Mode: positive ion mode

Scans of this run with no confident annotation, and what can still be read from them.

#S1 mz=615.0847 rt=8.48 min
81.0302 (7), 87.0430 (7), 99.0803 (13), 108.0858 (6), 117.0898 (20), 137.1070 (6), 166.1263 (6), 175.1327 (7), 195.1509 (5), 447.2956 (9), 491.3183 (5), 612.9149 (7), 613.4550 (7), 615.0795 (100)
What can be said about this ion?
Small ions: 137.1070 C8H13N2+, 99.0803 C6H11O+.

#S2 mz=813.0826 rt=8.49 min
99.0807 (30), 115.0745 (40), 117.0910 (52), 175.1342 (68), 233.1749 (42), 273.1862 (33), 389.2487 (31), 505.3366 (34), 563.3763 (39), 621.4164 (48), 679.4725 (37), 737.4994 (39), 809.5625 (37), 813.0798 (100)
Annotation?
Small ions: 117.0910 C6H13O2+, 99.0807 C6H11O+.

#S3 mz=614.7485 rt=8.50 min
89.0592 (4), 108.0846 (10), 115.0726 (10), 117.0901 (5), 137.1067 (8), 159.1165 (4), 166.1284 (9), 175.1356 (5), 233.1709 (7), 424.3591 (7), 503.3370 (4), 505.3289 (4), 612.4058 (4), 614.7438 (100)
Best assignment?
Small ions: 159.1165 C12H15+, 137.1067 C8H13N2+, 89.0592 C4H9O2+. Possible markers: 89.0592 (polyethylene glycol unit).

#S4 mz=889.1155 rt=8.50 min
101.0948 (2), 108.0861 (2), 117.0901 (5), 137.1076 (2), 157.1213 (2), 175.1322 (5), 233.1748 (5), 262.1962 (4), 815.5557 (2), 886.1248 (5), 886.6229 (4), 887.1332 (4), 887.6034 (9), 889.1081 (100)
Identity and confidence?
Small ions: 137.1076 C8H13N2+.

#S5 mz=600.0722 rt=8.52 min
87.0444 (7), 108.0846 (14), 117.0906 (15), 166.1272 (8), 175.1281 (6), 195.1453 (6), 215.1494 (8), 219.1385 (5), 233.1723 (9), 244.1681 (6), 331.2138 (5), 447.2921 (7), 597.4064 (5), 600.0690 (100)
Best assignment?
Small ions: 117.0906 C6H13O2+, 87.0444 C4H7O2+.

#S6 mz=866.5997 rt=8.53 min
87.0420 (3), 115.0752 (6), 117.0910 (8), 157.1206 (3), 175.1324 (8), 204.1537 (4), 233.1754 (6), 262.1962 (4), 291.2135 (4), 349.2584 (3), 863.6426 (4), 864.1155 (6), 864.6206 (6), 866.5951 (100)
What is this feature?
Small ions: 117.0910 C6H13O2+, 115.0752 C6H11O2+.

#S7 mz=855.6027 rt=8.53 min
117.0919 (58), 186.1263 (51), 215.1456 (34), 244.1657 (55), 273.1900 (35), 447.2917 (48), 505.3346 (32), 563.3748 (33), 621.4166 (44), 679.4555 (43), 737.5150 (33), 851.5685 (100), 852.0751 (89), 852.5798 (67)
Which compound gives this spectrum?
Unassigned.

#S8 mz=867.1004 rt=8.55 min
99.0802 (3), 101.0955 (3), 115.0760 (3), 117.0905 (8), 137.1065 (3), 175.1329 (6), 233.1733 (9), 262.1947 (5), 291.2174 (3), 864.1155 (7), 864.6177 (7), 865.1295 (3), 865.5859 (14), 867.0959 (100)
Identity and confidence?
Small ions: 137.1065 C8H13N2+, 99.0802 C6H11O+.

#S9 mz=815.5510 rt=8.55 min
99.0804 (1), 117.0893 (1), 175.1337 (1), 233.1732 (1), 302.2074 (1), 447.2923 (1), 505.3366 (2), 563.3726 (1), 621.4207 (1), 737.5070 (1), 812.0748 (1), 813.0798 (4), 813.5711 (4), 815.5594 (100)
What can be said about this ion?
Small ions: 99.0804 C6H11O+.

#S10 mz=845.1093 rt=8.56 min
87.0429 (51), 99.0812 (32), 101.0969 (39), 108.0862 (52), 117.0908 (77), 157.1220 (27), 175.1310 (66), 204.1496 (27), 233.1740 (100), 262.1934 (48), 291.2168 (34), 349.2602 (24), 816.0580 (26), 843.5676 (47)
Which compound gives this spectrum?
Small ions: 157.1220 C9H17O2+, 117.0908 C6H13O2+.

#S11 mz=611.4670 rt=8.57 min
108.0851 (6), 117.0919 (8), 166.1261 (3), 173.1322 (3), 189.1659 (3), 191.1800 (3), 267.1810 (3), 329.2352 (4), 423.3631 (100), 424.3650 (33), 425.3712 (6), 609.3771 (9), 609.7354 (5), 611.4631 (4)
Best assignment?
Likely formula C39H62O5 ([M+H]+, ion C39H63O5+). Likely class: Prenol lipids. A better scan would help confirm this.
Peak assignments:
  423.3631: C30H47O+
  611.4631: C39H63O5+ (precursor)

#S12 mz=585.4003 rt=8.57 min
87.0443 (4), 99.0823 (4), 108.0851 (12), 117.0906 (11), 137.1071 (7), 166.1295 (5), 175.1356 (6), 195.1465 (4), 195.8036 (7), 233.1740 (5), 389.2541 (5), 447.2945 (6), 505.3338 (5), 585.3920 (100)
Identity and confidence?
Small ions: 137.1071 C8H13N2+, 87.0443 C4H7O2+.

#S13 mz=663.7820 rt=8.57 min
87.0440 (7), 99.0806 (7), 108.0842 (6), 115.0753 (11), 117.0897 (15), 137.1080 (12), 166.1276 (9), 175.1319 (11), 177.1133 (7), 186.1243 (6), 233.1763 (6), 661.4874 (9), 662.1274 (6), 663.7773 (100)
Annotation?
Small ions: 115.0753 C6H11O2+, 99.0806 C6H11O+, 87.0440 C4H7O2+.

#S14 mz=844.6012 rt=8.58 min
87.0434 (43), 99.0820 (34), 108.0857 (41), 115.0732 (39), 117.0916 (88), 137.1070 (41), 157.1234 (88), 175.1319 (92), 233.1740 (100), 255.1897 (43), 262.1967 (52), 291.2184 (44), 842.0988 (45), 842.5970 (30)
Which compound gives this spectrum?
Small ions: 137.1070 C8H13N2+, 87.0434 C4H7O2+.

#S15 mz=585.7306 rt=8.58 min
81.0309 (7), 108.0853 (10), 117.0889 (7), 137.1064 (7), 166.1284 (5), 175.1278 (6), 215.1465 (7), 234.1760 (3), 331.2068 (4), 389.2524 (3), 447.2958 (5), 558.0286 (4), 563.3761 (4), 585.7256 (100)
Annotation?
Small ions: 137.1064 C8H13N2+.

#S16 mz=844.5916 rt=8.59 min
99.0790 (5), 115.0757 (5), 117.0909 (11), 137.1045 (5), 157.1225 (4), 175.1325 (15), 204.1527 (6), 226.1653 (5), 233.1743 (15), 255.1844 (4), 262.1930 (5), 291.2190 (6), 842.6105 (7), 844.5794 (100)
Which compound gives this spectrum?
Small ions: 157.1225 C9H17O2+, 117.0909 C6H13O2+, 115.0757 C6H11O2+.

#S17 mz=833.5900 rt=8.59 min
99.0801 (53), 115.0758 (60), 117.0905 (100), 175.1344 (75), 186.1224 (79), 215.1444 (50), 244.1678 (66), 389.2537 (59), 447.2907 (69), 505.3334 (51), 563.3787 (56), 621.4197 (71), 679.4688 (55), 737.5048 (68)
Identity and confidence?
Small ions: 115.0758 C6H11O2+, 99.0801 C6H11O+.

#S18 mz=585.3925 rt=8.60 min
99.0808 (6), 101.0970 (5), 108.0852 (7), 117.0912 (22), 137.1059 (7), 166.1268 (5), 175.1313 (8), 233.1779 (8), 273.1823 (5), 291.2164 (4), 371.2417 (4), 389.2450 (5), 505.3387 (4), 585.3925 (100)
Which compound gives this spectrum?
Small ions: 117.0912 C6H13O2+, 99.0808 C6H11O+.

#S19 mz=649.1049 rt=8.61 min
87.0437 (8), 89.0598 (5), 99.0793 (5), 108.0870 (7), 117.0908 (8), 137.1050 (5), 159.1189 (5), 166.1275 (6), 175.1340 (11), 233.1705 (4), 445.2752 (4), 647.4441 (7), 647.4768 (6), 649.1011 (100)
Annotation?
Small ions: 117.0908 C6H13O2+, 89.0598 C4H9O2+, 87.0437 C4H7O2+. Possible markers: 89.0598 (polyethylene glycol unit).

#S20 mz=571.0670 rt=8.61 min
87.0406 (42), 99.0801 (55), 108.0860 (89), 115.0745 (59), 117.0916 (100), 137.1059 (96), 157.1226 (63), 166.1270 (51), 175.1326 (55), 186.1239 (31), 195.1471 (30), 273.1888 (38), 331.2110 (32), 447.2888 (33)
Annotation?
Small ions: 157.1226 C9H17O2+, 99.0801 C6H11O+.

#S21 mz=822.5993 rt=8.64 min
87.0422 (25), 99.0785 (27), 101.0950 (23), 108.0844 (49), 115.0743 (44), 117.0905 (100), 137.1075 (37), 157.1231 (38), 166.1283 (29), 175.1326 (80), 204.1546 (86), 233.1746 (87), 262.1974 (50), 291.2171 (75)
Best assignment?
Tentative composition C47H85NO8P+. A better scan would help confirm this.

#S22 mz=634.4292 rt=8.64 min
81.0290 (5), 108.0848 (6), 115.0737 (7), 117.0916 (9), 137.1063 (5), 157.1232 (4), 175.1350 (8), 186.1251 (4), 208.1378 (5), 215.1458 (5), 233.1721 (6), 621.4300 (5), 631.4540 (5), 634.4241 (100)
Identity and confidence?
Small ions: 137.1063 C8H13N2+.

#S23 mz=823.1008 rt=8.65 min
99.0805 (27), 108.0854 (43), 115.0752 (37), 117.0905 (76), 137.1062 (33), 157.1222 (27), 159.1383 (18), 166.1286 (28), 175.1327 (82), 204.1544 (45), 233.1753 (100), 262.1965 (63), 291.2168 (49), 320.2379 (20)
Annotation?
Small ions: 159.1383 C9H19O2+, 157.1222 C9H17O2+, 115.0752 C6H11O2+, 99.0805 C6H11O+.

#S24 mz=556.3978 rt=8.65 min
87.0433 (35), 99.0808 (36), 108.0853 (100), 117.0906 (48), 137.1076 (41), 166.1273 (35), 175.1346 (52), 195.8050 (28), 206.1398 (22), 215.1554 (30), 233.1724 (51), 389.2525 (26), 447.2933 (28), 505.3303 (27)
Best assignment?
Small ions: 137.1076 C8H13N2+, 117.0906 C6H13O2+, 99.0808 C6H11O+, 87.0433 C4H7O2+.

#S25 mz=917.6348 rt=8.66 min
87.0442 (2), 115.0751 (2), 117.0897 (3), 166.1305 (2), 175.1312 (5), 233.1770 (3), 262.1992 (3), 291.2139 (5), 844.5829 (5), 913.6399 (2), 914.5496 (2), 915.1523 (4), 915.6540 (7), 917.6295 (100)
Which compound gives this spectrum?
Small ions: 115.0751 C6H11O2+, 87.0442 C4H7O2+.

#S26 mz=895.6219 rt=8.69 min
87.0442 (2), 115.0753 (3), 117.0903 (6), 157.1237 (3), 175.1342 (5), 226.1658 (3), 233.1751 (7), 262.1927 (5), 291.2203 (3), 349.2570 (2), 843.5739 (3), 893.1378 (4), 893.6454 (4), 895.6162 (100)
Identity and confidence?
Small ions: 115.0753 C6H11O2+, 87.0442 C4H7O2+.

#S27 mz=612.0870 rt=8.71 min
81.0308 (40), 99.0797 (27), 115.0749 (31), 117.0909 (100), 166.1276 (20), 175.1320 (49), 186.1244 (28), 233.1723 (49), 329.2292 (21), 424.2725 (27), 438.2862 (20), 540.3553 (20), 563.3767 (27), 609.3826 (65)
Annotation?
Small ions: 117.0909 C6H13O2+.

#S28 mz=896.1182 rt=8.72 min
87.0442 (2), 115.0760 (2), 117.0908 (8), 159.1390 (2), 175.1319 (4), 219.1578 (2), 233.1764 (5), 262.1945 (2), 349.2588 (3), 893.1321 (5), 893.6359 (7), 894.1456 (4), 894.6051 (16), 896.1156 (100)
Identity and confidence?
Small ions: 117.0908 C6H13O2+, 87.0442 C4H7O2+.

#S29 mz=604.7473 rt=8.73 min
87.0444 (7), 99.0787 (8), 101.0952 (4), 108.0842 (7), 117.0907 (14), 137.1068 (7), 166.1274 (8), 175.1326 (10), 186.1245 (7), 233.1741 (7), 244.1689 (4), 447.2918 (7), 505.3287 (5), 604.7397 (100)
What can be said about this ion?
Small ions: 137.1068 C8H13N2+, 117.0907 C6H13O2+, 87.0444 C4H7O2+.
